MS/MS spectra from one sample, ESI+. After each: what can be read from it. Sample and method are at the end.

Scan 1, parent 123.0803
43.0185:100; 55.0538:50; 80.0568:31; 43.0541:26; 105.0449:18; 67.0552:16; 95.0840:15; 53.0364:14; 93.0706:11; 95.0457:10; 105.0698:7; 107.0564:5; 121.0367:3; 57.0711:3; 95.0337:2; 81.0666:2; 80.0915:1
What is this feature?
Losses from the precursor: CH2O to 93.0706. By mass alone: 105.0698 C8H9+, 93.0706 C7H9+, 67.0552 C5H7+, 55.0538 C4H7+, 43.0541 C3H7+, 43.0185 C2H3O+.

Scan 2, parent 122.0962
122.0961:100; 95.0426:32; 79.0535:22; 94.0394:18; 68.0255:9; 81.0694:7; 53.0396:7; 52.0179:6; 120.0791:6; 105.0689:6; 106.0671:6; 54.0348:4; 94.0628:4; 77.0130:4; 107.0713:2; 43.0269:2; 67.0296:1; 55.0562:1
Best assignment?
Ion C8H12N+, likely [M+H]+ of C8H11N; structure open.

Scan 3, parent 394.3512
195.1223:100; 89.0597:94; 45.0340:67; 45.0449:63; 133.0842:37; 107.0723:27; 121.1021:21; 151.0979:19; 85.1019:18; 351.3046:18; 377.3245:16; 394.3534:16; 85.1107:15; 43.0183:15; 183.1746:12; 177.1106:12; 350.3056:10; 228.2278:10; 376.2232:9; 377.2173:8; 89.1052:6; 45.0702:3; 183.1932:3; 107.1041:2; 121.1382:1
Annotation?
Losses from the precursor: NH3 to 377.3245. By mass alone: 121.1021 C9H13+, 89.0597 C4H9O2+, 85.1019 C6H13+, 45.0340 C2H5O+, 43.0183 C2H3O+.

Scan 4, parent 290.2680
242.2473:100 "C15H32NO+ loss of CH4O2"; 290.2680:48 "precursor"; 58.0647:45 "C3H8N+"; 56.0500:25 "C3H6N+"; 272.2590:20 "C16H34NO2+ loss of H2O"; 88.0750:19 "C4H10NO+"; 206.1385:16; 75.0635:15; 74.0583:15; 124.1115:13 "C8H14N+"; 216.9800:12; 43.0553:11; 104.0695:9 "C4H10NO2+"; 122.0812:7 "C4H12NO3+"; 175.1133:5; 202.1110:4; 204.9063:3; 45.0337:3; 185.0238:3; 213.0486:1; 118.0860:1
Identity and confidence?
[M+H]+ of C16H35NO3; a weak lead is N,N-bis(2-hydroxyethyl)dodecan-1-amine oxide, CCCCCCCCCCCC[N+]([O-])(CCO)CCO or something close to it. Estimated probability 0.63.
Possible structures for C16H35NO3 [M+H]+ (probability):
63% N,N-bis(2-hydroxyethyl)dodecan-1-amine oxide, CCCCCCCCCCCC[N+]([O-])(CCO)CCO
37% none of these

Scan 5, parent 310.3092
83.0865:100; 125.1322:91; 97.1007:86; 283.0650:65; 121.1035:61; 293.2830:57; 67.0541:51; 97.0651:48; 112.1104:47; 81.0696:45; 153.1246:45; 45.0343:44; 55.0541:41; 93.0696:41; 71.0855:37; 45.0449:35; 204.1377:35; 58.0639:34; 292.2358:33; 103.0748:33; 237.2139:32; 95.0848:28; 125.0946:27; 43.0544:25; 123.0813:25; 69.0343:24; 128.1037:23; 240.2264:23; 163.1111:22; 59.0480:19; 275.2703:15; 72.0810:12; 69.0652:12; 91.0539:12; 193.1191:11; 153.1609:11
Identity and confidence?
Composition C20H40NO+; not identified further.

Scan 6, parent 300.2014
89.0598:100 "C4H9O2+ (piece *CCOCCO)"; 45.0341:80 "C2H5O+"; 133.0864:28 "C6H13O3+ (piece *CCOCCOCCO)"; 44.0501:13; 72.0445:13; 43.0538:10 "C3H7+"; 220.1650:8; 226.0830:8; 109.0627:8; 83.0857:7 "C6H11+"; 244.2640:7; 177.1075:6; 210.1816:5; 268.1124:4; 282.2531:3; 126.0927:3; 254.2499:2; 283.1712:2; 89.0953:1
Identity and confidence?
[M+NH4]+ of C12H26O7, probably Hexaethylene glycol, OCCOCCOCCOCCOCCOCCO. Estimated probability 0.88.
Possible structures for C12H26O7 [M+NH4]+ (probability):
88% Hexaethylene glycol, OCCOCCOCCOCCOCCOCCO
12% none of these

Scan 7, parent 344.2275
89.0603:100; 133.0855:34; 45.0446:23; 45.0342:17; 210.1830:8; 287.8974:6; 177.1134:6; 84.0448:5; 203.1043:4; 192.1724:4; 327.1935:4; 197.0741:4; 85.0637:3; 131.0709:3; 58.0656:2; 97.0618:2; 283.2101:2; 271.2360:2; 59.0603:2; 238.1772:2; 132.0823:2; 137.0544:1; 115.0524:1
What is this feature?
By mass alone: 89.0603 C4H9O2+, 45.0342 C2H5O+.

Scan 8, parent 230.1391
230.1386:100 "precursor"; 149.0820:30 "C7H9N4+ loss of C5H7N"; 124.0858:27; 189.1112:12; 107.0605:10 "C6H7N2+"; 42.0345:9 "C2H4N+"; 148.0878:9; 71.0862:4 "C5H11+"; 82.0647:4 "C5H8N+"; 213.1101:3; 57.0721:2; 44.0477:2; 212.2303:2; 67.0422:1; 62.0594:1; 148.8281:1; 68.0567:1; 149.1759:1
What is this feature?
Ion formula probably C12H16N5+. The call may need more than this one scan. Estimated probability 0.79.

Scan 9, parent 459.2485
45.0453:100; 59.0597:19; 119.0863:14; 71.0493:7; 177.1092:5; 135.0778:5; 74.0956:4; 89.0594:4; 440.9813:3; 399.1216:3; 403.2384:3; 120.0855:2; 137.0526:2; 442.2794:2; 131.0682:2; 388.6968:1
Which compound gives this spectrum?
By mass alone: 119.0863 C9H11+, 71.0493 C4H7O+, 59.0597 C2H7N2+.

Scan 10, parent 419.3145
85.1016:100 "C6H13+"; 149.0229:68 "C8H5O3+"; 57.0711:62; 71.0853:52 "C5H11+"; 43.0547:44 "C3H7+"; 59.0603:32; 45.0444:16; 384.2762:14; 314.1224:13; 151.1081:11; 100.0447:6; 403.3678:4; 239.1425:3; 149.1590:2; 227.0698:1; 135.8980:1; 98.0681:1
Which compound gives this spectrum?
Ion formula probably C26H43O4+. The call may need more than this one scan. Estimated probability 0.69.

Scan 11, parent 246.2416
246.2426:100 "precursor"; 106.0855:41 "C4H12NO2+"; 43.0184:33 "C2H3O+"; 62.0591:32 "C2H8NO+"; 85.1018:29 "C6H13+"; 102.0918:29 "C5H12NO+"; 124.0854:29; 43.0542:26 "C3H7+"; 226.0386:22; 228.1993:21; 120.0907:21; 57.0715:21; 71.0845:17 "C5H11+"; 228.2280:14; 202.2127:12; 88.0755:10 "C4H10NO+"; 184.2026:7; 202.0983:5; 62.0896:2; 102.1283:2 "C6H16N+"; 120.1374:1
What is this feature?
Ion C14H32NO2+, likely [M+H]+ of C14H31NO2; structure open. Estimated probability 0.77.
Possible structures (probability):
43% 2-[decyl(2-hydroxyethyl)amino]ethanol, CCCCCCCCCCN(CCO)CCO as [M+H]+
7% Myristic acid, CCCCCCCCCCCCCC(=O)O as [M+NH4]+
50% none of these

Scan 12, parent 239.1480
45.0341:100 "C2H5O+"; 89.0594:33 "C4H9O2+"; 133.0847:10; 123.0806:6 "C8H11O+"; 109.0986:5; 107.0689:3; 221.0741:3; 89.0947:1
What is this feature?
Tentatively pentaethylene glycol, OCCOCCOCCOCCOCCO (C10H22O6, [M+H]+). Estimated probability 0.66.
Possible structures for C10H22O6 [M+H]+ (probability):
66% pentaethylene glycol, OCCOCCOCCOCCOCCO
34% none of these

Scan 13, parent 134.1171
86.0963:100 "C5H12N+ loss of CH4O2"; 64.9278:20; 77.0377:15; 45.0346:13; 58.0662:10; 44.0501:10 "C2H6N+ loss of C4H10O2"; 116.1044:8; 78.0452:8; 106.0645:6; 107.0601:5; 79.0526:4; 134.1162:4 "precursor"; 43.9958:1
Which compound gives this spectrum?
Ion formula probably C6H16NO2+. The call may need more than this one scan. Estimated probability 0.81.

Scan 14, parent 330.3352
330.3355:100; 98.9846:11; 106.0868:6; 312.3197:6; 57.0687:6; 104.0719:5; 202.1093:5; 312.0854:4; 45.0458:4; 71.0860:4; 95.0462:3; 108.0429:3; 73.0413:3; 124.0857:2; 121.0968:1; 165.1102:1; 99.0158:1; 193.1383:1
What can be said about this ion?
Ion formula probably C20H44NO2+.

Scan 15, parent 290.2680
242.2461:100 "C15H32NO+ loss of CH4O2"; 290.2688:73 "precursor"; 58.0651:38 "C3H8N+"; 118.0854:28 "C5H12NO2+"; 56.0494:22 "C3H6N+"; 81.0706:18 "C6H9+"; 243.2494:17; 138.0898:15; 219.1720:13; 142.1558:11; 72.0880:10; 57.0700:10 "C4H9+"; 210.2168:10; 68.0498:9 "C4H6N+"; 194.0810:8; 122.0791:7; 69.0698:6 "C5H9+"; 245.1567:5; 100.1099:4; 74.0598:4; 160.1286:4; 228.2340:3; 81.0968:2; 142.1803:1
Identity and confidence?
Ion formula probably C16H36NO3+. The call may need more than this one scan. Estimated probability 0.71.
Possible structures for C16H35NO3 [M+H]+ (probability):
41% N,N-bis(2-hydroxyethyl)dodecan-1-amine oxide, CCCCCCCCCCCC[N+]([O-])(CCO)CCO
59% none of these

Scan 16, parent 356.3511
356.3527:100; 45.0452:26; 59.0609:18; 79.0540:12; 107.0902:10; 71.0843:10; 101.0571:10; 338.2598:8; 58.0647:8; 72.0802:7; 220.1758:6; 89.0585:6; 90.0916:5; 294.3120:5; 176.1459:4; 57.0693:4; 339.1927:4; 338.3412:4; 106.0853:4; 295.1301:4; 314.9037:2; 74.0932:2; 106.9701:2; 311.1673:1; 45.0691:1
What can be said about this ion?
Ion C22H46NO2+, likely [M+H]+ of C22H45NO2; structure open.

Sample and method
Species: Homo sapiens
Mass spectrometer: 6545 Q-TOF LC/MS
Dataset: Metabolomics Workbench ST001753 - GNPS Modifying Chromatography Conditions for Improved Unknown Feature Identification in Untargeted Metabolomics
